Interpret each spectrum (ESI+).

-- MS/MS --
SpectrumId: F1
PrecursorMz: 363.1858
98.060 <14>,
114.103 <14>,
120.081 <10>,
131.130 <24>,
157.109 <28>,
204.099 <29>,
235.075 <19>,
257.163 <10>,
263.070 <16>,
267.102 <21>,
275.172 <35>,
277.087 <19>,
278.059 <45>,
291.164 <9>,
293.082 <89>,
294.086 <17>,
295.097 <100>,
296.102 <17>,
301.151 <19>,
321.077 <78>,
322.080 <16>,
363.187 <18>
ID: By mass alone: 157.109 C6H13N4O+, 131.130 C5H15N4+, 120.081 C8H10N+, 98.060 C5H8NO+. Eluted at 3.5 min.

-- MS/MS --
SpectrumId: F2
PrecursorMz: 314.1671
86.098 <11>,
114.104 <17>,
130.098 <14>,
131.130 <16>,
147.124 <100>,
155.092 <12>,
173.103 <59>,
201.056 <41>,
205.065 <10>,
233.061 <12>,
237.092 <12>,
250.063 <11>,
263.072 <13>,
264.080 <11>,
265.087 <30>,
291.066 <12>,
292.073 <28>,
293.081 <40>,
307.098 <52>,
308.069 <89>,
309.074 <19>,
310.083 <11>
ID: By mass alone: 147.124 C5H15N4O+, 131.130 C5H15N4+. Eluted at 3.5 min.

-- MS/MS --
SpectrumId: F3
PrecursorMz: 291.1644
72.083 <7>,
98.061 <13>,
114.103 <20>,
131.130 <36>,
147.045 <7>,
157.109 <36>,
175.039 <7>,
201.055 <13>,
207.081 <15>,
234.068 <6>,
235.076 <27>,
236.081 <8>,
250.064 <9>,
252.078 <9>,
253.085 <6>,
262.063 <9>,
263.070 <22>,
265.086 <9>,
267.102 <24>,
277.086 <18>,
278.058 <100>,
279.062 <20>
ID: By mass alone: 131.130 C5H15N4+. Eluted at 3.5 min.

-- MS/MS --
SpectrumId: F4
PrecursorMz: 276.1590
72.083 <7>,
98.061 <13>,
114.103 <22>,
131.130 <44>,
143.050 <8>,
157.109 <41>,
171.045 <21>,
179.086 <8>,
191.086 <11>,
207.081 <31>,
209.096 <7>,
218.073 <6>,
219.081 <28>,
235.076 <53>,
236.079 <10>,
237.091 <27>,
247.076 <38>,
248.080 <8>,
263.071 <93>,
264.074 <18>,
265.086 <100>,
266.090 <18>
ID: By mass alone: 157.109 C6H13N4O+, 131.130 C5H15N4+. Eluted at 3.5 min.

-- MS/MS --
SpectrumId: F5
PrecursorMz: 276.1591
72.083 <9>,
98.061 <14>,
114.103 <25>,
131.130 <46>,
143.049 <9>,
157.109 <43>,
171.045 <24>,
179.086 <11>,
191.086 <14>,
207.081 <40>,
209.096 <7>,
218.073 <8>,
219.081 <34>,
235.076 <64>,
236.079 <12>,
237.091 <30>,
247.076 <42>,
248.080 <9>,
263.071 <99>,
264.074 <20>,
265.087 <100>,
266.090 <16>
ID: By mass alone: 157.109 C6H13N4O+, 131.130 C5H15N4+. Eluted at 3.5 min.

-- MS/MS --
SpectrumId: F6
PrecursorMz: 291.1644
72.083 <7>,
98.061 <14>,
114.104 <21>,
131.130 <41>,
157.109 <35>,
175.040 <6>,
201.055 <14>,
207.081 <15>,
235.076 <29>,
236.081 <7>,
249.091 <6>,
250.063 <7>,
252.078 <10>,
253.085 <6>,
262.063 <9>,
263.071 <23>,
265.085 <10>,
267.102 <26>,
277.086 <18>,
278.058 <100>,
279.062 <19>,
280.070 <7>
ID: By mass alone: 131.130 C5H15N4+. Eluted at 3.5 min.

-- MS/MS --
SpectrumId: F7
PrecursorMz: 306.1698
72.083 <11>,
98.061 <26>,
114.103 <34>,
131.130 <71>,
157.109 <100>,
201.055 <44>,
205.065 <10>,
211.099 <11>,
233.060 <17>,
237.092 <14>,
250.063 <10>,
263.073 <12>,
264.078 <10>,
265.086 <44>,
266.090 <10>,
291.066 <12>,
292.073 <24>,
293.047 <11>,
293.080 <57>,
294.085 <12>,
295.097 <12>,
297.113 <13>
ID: By mass alone: 131.130 C5H15N4+, 114.103 C5H12N3+. Eluted at 3.5 min.

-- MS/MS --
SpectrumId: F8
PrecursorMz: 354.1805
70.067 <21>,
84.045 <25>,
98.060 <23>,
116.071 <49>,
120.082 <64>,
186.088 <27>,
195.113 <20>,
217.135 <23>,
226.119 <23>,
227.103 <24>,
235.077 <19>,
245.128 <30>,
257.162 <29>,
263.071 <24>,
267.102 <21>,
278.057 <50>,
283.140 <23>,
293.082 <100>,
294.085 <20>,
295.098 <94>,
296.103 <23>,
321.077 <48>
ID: By mass alone: 116.071 C5H10NO2+, 98.060 C5H8NO+, 84.045 C4H6NO+. Eluted at 3.6 min.

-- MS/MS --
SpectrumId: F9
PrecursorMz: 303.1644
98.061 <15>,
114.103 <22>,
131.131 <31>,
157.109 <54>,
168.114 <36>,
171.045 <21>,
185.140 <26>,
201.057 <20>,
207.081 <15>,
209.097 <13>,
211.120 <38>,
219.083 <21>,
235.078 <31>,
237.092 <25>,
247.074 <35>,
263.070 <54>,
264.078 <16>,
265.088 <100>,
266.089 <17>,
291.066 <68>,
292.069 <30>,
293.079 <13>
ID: By mass alone: 114.103 C5H12N3+. Eluted at 3.6 min.

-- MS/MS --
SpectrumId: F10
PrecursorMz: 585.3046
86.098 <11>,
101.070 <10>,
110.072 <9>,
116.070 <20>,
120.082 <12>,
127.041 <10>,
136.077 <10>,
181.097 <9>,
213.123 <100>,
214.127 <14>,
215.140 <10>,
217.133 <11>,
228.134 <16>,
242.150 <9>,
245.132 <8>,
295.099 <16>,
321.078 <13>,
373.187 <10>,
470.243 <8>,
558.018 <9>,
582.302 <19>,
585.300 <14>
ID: Ion C29H41N6O7+, likely [M+H]+ of C29H40N6O7; structure open. This scan alone may not settle the call. Estimated probability 0.91. Eluted at 3.6 min.
Annotated peaks: 585.300 C29H41N6O7+ precursor | 373.187 C19H25N4O4+ | 295.099 C19H11N4+ | 242.150 C11H20N3O3+ | 228.134 C10H18N3O3+ | 215.140 C10H19N2O3+ | 213.123 C10H17N2O3+ | 181.097 C9H13N2O2+ | 136.077 C8H10NO+ | 127.041 C9H5N+• | 120.082 C8H10N+ | 110.072 C5H8N3+
Chance of each structure for C29H40N6O7 [M+H]+: NC(=O)CCC(NC(=O)C1CCCN1C(=O)C(N)Cc1ccccc1)C(=O)N1CCCC1C(=O)N1CCCC1C(=O)O (in silico) (20%) | something else (80%)

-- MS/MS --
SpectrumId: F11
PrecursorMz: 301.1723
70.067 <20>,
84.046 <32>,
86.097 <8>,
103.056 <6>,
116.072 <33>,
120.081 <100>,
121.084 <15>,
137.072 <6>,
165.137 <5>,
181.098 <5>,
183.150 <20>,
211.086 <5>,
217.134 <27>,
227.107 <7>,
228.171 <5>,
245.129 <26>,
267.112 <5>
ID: By mass alone: 120.081 C8H10N+, 86.097 C5H12N+. Eluted at 3.9 min.

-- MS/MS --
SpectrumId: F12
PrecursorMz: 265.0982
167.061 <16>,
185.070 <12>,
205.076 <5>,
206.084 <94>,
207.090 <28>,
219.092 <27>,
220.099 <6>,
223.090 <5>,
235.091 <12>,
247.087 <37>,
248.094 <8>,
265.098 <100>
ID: Likely Perlolyrine, OCc1ccc(-c2nccc3c2[nH]c2ccccc23)o1 (C16H12N2O2, [M+H]+). Estimated probability 0.74. Eluted at 4.0 min.
Annotated peaks: 265.098 C16H13N2O2+ precursor | 247.087 C16H11N2O+ loss of H2O | 219.092 C15H11N2+ loss of CH2O2 | 206.084 C14H10N2+• | 205.076 C14H9N2+ loss of C2H4O2 | 167.061 C11H7N2+ loss of C5H6O2
Chance of each structure for C16H12N2O2 [M+H]+: Perlolyrine, OCc1ccc(-c2nccc3c2[nH]c2ccccc23)o1 (74%) | something else (26%)

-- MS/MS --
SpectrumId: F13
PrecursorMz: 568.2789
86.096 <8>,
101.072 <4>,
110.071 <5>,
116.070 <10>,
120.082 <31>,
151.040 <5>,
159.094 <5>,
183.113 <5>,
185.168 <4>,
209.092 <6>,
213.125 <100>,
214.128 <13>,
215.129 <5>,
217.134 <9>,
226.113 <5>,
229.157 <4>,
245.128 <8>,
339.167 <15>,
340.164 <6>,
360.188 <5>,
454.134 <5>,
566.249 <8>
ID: Ion C29H38N5O7+, likely [M+H]+ of C29H37N5O7; structure open. Estimated probability 0.71. Eluted at 4.0 min.
Annotated peaks: 360.188 C14H26N5O6+ | 339.167 C15H23N4O5+ | 217.134 C13H17N2O+ | 213.125 C10H17N2O3+ | 209.092 C10H13N2O3+ | 183.113 C9H15N2O2+ | 151.040 C8H7O3+ | 120.082 C8H10N+ | 116.070 C5H10NO2+ | 110.071 C5H8N3+ | 101.072 C4H9N2O+ | 86.096 C5H12N+
Chance of each structure for C29H37N5O7 [M+H]+: O=C1CCC(C(=O)N2CCCC2C(=O)NC(Cc2ccccc2)C(=O)N2CCCC2C(=O)N2CCCC2C(=O)O)N1 (in silico) (19%) | something else (81%)

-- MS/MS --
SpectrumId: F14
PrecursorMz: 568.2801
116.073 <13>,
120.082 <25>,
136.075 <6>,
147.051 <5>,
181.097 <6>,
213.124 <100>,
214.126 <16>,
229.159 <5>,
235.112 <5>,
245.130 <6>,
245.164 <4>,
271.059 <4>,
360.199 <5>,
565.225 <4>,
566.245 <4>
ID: Ion C29H38N5O7+, likely [M+H]+ of C29H37N5O7; structure open. Estimated probability 0.72. Eluted at 4.0 min.
Annotated peaks: 245.130 C14H17N2O2+ | 235.112 C17H15O+ | 229.159 C16H21O+ | 213.124 C10H17N2O3+ | 181.097 C9H13N2O2+ | 120.082 C8H10N+
Chance of each structure for C29H37N5O7 [M+H]+: O=C1CCC(C(=O)N2CCCC2C(=O)NC(Cc2ccccc2)C(=O)N2CCCC2C(=O)N2CCCC2C(=O)O)N1 (in silico) (19%) | something else (81%)

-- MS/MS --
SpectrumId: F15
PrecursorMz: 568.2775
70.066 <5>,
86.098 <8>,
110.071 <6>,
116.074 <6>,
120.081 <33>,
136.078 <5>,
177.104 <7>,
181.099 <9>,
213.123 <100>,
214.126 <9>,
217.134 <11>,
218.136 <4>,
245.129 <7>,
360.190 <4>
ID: Ion C29H38N5O7+, likely [M+H]+ of C29H37N5O7; structure open. Estimated probability 0.73. Eluted at 4.1 min.
Annotated peaks: 245.129 C14H17N2O2+ | 217.134 C13H17N2O+ | 213.123 C10H17N2O3+ | 120.081 C8H10N+ | 110.071 C5H8N3+ | 70.066 C4H8N+
Chance of each structure for C29H37N5O7 [M+H]+: O=C1CCC(C(=O)N2CCCC2C(=O)NC(Cc2ccccc2)C(=O)N2CCCC2C(=O)N2CCCC2C(=O)O)N1 (in silico) (19%) | something else (81%)

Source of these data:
Source given for the study: food metagenome
MS platform: maXis
Study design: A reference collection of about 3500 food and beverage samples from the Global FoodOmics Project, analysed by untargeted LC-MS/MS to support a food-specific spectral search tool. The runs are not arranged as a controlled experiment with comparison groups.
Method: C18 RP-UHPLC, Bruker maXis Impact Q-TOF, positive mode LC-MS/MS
Extract: ethanol
Material: food and beverage
Data set: Global Foodomics dataset 3500
